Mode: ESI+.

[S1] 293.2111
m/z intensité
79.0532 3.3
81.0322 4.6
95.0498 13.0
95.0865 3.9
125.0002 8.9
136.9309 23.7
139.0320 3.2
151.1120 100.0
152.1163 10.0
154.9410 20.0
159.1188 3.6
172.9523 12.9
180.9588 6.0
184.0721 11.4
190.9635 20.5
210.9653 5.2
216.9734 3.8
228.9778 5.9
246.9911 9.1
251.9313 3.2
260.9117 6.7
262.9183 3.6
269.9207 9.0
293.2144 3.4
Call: Ion formula probably C18H29O3+. (p = 0.76). It comes off at 6.2 min.
Structure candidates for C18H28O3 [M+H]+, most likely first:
0.18 Mueggelone, CCC=CCC1OC1C=CC1CCCCCCCC(=O)O1
0.04 12,13(S)-EOTrE, CCC=CCC1OC1=CC=CCCCCCCCC(=O)O
0.78 something else

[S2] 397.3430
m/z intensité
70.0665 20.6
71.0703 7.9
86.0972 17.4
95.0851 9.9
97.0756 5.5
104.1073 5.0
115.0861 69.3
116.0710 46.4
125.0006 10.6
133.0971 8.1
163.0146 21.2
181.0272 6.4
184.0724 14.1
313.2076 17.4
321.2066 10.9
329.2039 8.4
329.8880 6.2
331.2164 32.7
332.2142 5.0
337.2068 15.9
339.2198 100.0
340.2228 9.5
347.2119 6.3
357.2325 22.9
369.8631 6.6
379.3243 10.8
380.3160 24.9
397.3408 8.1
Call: Mass differences fit NH3 to 380.3160. Fragment formulas: 380.3160 C23H42NO3+, 133.0971 C5H13N2O2+, 116.0710 C5H10NO2+, 115.0861 C5H11N2O+, 95.0851 C7H11+, 86.0972 C5H12N+. Ion formula probably C23H45N2O3+. Much of the strong signal is not assigned to this ion. It comes off at 6.3 min.

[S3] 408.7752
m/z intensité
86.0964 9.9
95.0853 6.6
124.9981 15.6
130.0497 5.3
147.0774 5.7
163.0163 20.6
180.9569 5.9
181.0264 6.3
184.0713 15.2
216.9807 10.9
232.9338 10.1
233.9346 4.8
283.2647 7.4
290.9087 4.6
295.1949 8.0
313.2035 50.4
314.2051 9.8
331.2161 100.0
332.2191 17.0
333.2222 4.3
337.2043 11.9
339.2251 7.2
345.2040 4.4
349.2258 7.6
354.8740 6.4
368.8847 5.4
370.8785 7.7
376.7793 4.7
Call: Small ions: 130.0497 C5H8NO3+, 95.0853 C7H11+, 86.0964 C5H12N+. It comes off at 6.7 min.

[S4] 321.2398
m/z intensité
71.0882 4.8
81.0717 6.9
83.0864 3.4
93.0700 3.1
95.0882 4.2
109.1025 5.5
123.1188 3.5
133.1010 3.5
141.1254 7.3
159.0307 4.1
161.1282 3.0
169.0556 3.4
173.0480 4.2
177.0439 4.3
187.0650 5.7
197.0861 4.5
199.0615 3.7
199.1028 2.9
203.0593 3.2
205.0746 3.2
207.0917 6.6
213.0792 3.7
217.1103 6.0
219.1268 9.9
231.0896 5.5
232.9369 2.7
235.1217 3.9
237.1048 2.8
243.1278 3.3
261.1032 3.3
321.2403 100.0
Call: Composition C18H34NaO3+; not identified further. This ion alone may not settle the call. It comes off at 7.3 min.

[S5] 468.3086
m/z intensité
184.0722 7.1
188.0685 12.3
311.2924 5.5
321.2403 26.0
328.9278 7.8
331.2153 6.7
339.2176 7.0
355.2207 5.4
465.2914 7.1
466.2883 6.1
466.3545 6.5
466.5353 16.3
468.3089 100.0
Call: Composition C27H43NNaO4+; not identified further. This ion alone may not settle the call. It comes off at 7.4 min.

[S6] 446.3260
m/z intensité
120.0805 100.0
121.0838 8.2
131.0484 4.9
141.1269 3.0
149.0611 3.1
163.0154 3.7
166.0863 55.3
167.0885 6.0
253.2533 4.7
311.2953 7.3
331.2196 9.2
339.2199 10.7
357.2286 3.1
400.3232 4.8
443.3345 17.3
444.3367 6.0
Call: Composition C27H44NO4+; not identified further. Likely class: Carboxylic acids and derivatives. A better scan would help confirm this. (p = 0.95). It comes off at 7.4 min.

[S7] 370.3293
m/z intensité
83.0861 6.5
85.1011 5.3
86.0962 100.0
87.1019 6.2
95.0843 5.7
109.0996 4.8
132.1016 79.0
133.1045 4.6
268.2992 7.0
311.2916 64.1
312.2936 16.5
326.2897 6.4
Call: Small ions: 132.1016 C6H14NO2+, 86.0962 C5H12N+, 85.1011 C6H13+. Commonly read as 86.0962 (leucine or isoleucine immonium), though other structures fit. It comes off at 8.3 min.

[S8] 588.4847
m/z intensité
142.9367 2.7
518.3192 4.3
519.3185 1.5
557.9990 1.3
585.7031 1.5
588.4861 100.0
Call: Ion formula probably C33H66NO7+. A better scan would help confirm this. It comes off at 9.6 min.

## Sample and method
Source: Mus musculus
Instrument: impact
Study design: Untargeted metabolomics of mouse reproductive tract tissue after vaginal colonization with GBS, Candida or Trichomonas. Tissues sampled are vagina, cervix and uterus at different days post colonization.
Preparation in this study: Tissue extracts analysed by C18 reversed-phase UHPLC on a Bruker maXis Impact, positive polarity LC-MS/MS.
Treatment: GBS colonization
Method: C18 RP-UHPLC positive maXis Impact
Material: cervix
